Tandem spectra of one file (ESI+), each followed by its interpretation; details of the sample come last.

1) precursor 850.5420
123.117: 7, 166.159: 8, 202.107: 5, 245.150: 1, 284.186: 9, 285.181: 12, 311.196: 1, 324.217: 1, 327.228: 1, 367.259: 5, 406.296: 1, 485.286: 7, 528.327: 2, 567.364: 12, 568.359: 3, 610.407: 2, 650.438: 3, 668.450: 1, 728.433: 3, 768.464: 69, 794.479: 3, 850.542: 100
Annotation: Fragments with one fitting formula: 166.159 C11H20N+, 123.117 C9H15+. Retention time: 22.6 min.

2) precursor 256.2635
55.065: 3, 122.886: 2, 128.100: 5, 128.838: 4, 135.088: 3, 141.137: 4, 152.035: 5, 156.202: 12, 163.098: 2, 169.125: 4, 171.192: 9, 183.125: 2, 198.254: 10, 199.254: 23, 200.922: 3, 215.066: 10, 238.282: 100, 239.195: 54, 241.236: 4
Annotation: Ion formula probably C16H34NO+. A better scan would help confirm this. Some main peaks are unassigned, so the spectrum may be mixed. Retention time: 23.3 min.

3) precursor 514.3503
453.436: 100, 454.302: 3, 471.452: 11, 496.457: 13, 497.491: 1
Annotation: Ion formula probably C24H53NO8P+. A better scan would help confirm this. Some main peaks are unassigned, so the spectrum may be mixed. Retention time: 23.1 min.

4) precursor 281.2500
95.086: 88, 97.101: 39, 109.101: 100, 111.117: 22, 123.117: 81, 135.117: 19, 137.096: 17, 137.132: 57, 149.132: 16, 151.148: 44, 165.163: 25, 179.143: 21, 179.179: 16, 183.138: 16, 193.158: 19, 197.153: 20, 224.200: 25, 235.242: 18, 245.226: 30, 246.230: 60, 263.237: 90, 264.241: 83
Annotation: Unassigned. Retention time: 23.4 min.

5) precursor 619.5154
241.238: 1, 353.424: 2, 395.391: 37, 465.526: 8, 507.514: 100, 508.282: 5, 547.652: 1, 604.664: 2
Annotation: Likely inorganic or metal-containing ion. A better scan would help confirm this. Estimated probability 0.77. Retention time: 23.5 min.

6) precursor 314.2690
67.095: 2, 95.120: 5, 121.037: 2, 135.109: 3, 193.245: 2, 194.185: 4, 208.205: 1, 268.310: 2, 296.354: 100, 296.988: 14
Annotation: The ion is C18H36NO3+. A better scan would help confirm this. Some main peaks are unassigned, so the spectrum may be mixed. Retention time: 23.4 min.

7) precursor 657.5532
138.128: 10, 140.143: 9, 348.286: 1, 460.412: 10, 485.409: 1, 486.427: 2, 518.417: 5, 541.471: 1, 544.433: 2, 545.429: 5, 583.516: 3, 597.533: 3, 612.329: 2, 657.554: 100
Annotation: Likely inorganic or metal-containing ion. A better scan would help confirm this. Estimated probability 0.70. Retention time: 22.6 min.

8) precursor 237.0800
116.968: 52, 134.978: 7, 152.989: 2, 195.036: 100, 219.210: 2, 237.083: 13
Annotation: Probably not a sample metabolite as such: calcium adduct ion, CaC8H21O3S+. Estimated probability 0.93. Retention time: 22.7 min.

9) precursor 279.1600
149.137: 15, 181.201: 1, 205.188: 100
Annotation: The ion is C16H23O4+. A better scan would help confirm this. Some main peaks are unassigned, so the spectrum may be mixed. Retention time: 22.5 min.

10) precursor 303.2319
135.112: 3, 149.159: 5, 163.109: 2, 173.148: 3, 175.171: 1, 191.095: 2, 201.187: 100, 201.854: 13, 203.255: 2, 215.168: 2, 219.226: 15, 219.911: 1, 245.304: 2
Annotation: The ion is C20H31O2+. A better scan would help confirm this. Some main peaks are unassigned, so the spectrum may be mixed. Retention time: 23.2 min.

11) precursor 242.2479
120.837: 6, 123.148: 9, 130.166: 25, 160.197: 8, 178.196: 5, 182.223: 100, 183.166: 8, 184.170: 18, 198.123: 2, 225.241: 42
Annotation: Ion formula probably C15H32NO+. A better scan would help confirm this. Some main peaks are unassigned, so the spectrum may be mixed. Retention time: 23.4 min.

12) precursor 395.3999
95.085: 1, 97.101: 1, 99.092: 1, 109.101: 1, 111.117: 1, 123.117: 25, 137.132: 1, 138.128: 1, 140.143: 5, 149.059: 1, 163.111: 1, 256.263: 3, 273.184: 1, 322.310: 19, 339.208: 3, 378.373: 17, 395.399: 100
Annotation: [M+H]+ of C25H50N2O; a weak lead is N-(2,2,6,6-tetramethylpiperidin-4-yl)hexadecanamide, CCCCCCCCCCCCCCCC(=O)NC1CC(C)(C)NC(C)(C)C1 or something close to it. Estimated probability 0.65. Retention time: 22.5 min.
Peak assignments: 395.399 C25H51N2O+ precursor | 378.373 C25H48NO+ (NH3 lost) | 322.310 C21H40NO+ (C4H11N lost) | 256.263 C16H34NO+ | 163.111 C11H15O+ | 140.143 C9H18N+ | 123.117 C9H15+ | 109.101 C8H13+
Possible structures for C25H50N2O [M+H]+ (probability): 0.65 N-(2,2,6,6-tetramethylpiperidin-4-yl)hexadecanamide, CCCCCCCCCCCCCCCC(=O)NC1CC(C)(C)NC(C)(C)C1 | 0.35 something else

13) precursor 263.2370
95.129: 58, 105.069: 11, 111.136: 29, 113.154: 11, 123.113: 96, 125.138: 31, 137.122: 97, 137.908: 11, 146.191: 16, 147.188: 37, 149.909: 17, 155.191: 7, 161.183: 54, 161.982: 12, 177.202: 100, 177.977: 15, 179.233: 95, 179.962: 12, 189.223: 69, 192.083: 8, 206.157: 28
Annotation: Ion formula probably C18H31O+. A better scan would help confirm this. Some main peaks are unassigned, so the spectrum may be mixed. Retention time: 22.9 min.

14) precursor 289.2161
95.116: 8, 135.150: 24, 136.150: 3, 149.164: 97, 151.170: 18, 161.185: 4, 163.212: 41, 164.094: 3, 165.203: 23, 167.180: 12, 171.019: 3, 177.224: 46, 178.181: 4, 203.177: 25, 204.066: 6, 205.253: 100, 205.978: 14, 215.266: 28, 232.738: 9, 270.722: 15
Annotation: The ion is C19H29O2+. A better scan would help confirm this. Some main peaks are unassigned, so the spectrum may be mixed. Retention time: 22.9 min.

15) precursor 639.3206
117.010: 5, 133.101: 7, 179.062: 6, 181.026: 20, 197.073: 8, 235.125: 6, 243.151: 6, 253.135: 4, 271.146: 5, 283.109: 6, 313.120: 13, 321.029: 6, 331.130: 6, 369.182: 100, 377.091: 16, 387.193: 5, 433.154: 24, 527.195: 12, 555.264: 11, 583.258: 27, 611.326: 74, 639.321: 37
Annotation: Losses from the precursor: CO to 611.326, C4H8 to 583.258. Fragments with one fitting formula: 133.101 C10H13+. Retention time: 23.1 min.

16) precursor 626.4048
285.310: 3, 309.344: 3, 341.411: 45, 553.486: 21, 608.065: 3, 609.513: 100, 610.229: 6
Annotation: The ion is C37H56NO7+. A better scan would help confirm this. Some main peaks are unassigned, so the spectrum may be mixed. Retention time: 22.8 min.

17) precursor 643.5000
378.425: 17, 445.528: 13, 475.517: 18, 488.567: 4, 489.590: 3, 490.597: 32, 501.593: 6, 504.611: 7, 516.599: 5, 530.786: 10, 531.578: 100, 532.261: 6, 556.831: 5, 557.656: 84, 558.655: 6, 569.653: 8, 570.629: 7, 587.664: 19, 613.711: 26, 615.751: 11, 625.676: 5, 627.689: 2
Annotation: Likely inorganic or metal-containing ion. A better scan would help confirm this. Estimated probability 0.78. Retention time: 23.4 min.

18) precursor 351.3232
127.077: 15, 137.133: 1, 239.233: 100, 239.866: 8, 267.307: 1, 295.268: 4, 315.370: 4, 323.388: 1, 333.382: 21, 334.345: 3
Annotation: Ion formula probably C19H39N6+. A better scan would help confirm this. Some main peaks are unassigned, so the spectrum may be mixed. Retention time: 23.0 min.

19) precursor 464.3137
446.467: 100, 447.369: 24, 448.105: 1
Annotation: The ion is C23H47NO6P+. A better scan would help confirm this. Some main peaks are unassigned, so the spectrum may be mixed. Retention time: 23.3 min.

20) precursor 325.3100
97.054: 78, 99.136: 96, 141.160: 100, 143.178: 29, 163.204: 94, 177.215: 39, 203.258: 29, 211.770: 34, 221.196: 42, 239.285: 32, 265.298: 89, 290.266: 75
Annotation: The ion is C21H41O2+. A better scan would help confirm this. Some main peaks are unassigned, so the spectrum may be mixed. Retention time: 22.8 min.

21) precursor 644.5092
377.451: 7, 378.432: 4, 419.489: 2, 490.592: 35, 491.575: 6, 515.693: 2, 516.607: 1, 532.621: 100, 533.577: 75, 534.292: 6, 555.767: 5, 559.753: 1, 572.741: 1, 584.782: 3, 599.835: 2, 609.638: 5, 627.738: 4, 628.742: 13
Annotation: Likely inorganic or metal-containing ion. A better scan would help confirm this. Estimated probability 0.78. Retention time: 23.1 min.

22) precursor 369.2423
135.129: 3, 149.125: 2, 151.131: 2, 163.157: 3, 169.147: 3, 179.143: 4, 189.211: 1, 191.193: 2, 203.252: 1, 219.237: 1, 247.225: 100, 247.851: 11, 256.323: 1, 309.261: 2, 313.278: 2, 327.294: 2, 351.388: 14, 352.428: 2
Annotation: The ion is C24H33O3+. A better scan would help confirm this. Retention time: 22.6 min.

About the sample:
Organism: Homo sapiens
Acquired on: LTQ Orbitrap Velos
Treatment: mock infection
Method: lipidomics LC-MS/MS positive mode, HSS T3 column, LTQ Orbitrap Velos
Material: primary human airway epithelial cells
Time: 48 h
Title: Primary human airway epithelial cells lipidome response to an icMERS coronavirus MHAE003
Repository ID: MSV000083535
